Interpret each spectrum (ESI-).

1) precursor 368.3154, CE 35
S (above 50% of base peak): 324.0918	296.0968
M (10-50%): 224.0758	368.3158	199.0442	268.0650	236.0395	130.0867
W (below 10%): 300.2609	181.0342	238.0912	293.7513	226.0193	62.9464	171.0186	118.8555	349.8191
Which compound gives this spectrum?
The ion is C22H42NO3-. This scan alone may not settle the call. Some main peaks are unassigned, so the spectrum may be mixed. The spectrum may be mixed. Retention 139 s.

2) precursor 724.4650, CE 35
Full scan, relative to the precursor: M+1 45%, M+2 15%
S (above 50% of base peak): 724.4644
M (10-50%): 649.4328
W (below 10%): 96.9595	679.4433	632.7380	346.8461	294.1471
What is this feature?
Precursor loses C2H5NO2 to 649.4328. Candidate ion formulas, none certain: C36H70NO11S-, score 0.89. Under C36H70NO11S-: fragment formulas: 679.4433 C35H67O10S-, 649.4328 C34H65O9S-, 96.9595 HO4S-. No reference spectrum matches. Retention 141 s.

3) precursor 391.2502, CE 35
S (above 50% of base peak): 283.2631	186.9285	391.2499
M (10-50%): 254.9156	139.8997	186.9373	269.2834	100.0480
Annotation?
Tentative composition C20H39O5S-. This scan alone may not settle the call. Retention 141 s.

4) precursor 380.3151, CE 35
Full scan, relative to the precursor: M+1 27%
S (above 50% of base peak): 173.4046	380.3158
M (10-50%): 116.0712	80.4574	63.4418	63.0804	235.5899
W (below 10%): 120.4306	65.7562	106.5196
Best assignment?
The ion is C23H42NO3-. This scan alone may not settle the call. Some main peaks are unassigned, so the spectrum may be mixed. Retention 142 s.

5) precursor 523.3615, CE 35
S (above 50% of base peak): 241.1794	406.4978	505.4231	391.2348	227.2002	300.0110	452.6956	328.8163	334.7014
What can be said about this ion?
The ion is C30H51O7-. This scan alone may not settle the call. The spectrum may be mixed. Retention 142 s.

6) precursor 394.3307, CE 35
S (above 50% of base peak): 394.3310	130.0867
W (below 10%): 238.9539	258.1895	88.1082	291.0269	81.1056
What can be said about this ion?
Tentative composition C24H44NO3-. The spectrum may be mixed. Retention 144 s.
Annotated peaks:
130.0867 C6H12NO2-
394.3310 C24H44NO3- precursor

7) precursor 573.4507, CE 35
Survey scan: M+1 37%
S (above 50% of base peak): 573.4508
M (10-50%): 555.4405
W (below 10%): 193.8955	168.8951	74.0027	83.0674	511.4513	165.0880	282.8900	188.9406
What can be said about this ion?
Tentative composition C36H61O5-. Another ion of the same compound would help confirm this. Retention 145 s.

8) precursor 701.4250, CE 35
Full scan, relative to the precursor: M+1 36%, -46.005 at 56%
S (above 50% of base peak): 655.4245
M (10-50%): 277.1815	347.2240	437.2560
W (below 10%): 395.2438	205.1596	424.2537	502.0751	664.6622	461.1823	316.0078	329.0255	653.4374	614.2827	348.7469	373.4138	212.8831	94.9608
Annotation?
Tentative composition C40H61O10-. Another ion of the same compound would help confirm this. Retention 146 s.

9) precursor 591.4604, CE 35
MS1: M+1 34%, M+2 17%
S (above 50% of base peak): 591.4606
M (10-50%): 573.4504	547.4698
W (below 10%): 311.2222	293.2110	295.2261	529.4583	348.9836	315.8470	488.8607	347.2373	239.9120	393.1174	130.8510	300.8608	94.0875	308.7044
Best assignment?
Tentative composition C36H63O6-. Retention 148 s.

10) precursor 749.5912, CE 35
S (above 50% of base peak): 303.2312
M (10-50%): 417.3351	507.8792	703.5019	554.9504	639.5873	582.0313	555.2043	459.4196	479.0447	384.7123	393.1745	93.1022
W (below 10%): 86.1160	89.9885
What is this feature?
Tentative composition C45H81O8-. Retention 148 s.

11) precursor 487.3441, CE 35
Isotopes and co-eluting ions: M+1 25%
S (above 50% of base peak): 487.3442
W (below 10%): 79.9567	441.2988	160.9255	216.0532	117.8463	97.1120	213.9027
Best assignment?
The ion is C27H49O7-. What was isolated is the M+2 isotope of that ion. Retention 150 s.

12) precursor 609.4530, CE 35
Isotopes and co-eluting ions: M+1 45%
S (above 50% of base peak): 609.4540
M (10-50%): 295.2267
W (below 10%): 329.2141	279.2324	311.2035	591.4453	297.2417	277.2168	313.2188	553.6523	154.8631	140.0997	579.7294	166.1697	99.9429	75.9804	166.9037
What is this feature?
Tentative composition C36H63O7-. What was isolated is the M+2 isotope of that ion. Retention 150 s.

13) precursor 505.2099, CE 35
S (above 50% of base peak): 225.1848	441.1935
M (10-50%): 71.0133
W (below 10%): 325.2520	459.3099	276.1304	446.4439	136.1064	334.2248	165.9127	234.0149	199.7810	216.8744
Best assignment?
Precursor loses CH2O2 + H2O to 441.1935. Formula: undetermined. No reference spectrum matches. The spectrum may be mixed. Retention 150 s.

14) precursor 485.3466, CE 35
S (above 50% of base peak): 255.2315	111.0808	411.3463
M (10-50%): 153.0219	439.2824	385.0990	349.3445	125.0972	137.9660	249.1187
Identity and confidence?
C27H49O7-; most likely C27H50O7 as [M-H]-. No structure assigned. Class: Glycerolipids. This scan alone may not settle the call. The spectrum may be mixed. Retention 151 s.
Annotated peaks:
111.0808 C7H11O-
125.0972 C8H13O-
255.2315 C16H31O2-
411.3463 C25H47O4- (C2H2O3 lost)

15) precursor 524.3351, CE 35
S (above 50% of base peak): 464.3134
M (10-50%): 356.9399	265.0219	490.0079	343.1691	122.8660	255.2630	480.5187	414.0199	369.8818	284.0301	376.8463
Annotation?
Tentative composition C25H51NO8P-. This scan alone may not settle the call. Some main peaks are unassigned, so the spectrum may be mixed. The spectrum may be mixed. Retention 153 s.

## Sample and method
Organism: Homo sapiens
Instrument: Obitrap ID-X Tribrid
Method: HILIC, negative ESI, metabolomics
Time: 872 days post-mortem
Material: tibial bone
Clinical group: deceased body donor
Decomposition stage: Skeletonised
Data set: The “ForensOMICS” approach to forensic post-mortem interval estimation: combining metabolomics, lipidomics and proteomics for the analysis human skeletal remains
